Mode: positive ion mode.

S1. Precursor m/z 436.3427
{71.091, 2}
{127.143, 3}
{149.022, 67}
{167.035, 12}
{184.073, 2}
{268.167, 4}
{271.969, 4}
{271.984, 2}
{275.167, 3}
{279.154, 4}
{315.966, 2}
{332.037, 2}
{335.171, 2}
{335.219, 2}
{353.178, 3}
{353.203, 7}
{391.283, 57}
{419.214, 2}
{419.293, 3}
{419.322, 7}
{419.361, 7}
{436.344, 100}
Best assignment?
Tentative composition C26H46NO4+. This scan alone may not settle the call. It comes off at 211 s.

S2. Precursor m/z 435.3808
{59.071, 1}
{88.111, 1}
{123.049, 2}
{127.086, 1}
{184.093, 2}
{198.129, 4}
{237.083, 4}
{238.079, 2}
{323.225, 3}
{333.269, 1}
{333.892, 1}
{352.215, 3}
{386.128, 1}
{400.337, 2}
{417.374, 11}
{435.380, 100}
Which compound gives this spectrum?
Tentative composition C26H52NaO3+. Another ion of the same compound would help confirm this. It comes off at 223 s.

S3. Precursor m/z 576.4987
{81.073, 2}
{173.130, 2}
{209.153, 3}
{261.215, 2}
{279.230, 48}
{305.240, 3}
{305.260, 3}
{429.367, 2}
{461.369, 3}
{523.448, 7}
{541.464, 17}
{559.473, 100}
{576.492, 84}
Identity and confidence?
Formula candidates: C36H66NO4+ (score 0.90, explains 53%). The first would be C36H62O4 as [M+NH4]+. Assuming C36H66NO4+: main product ions: 559.473 C36H63O4+, 541.464 C36H61O3+, 279.230 C18H31O2+. It comes off at 219 s.

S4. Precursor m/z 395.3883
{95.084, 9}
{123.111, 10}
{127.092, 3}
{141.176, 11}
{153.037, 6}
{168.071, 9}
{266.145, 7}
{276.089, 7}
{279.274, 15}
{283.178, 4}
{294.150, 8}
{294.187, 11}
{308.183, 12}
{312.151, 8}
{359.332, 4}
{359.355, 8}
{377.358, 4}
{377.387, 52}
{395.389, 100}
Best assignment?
Tentative composition C26H51O2+. This scan alone may not settle the call. It comes off at 223 s.

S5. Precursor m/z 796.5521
{184.073, 14} "C5H15NO4P+"
{646.405, 2} "C33H61NO9P+"
{674.406, 1}
{711.370, 1}
{736.296, 1}
{736.419, 1}
{737.447, 1}
{760.506, 1}
{778.543, 29} "C44H77NO8P+"
{793.960, 1}
{794.013, 1}
{794.041, 1}
{796.548, 100} "precursor"
Annotation?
C44H79NO9P+; most likely C44H78NO9P as [M+H]+. No structure assigned. Likely class: Glycerophospholipids. Estimated probability 0.81. It comes off at 206 s.

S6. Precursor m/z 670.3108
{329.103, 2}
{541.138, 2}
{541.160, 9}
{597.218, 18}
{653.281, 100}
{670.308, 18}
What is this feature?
Mass differences fit NH3 to 653.281. Formula candidates: C36H45N3NaO8+ (score 0.44, explains 89%); C36H43F3N3O6+ (score 0.11, explains 89%). It comes off at 224 s.

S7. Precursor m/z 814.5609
{184.073, 19} "C5H15NO4P+"
{644.432, 2}
{778.537, 27} "C44H77NO8P+"
{796.547, 55} "C44H79NO9P+"
{814.559, 100} "precursor"
What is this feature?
Tentative composition C44H81NO10P+. Likely class: Glycerophospholipids. Estimated probability 0.83. It comes off at 227 s.

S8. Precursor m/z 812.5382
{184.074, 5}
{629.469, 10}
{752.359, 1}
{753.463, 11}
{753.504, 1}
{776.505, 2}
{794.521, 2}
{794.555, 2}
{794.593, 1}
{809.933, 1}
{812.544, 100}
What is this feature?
Tentative composition C42H80NNaO10P+. Another ion of the same compound would help confirm this. It comes off at 214 s.

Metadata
Species named by the depositors: Homo sapiens
Dataset: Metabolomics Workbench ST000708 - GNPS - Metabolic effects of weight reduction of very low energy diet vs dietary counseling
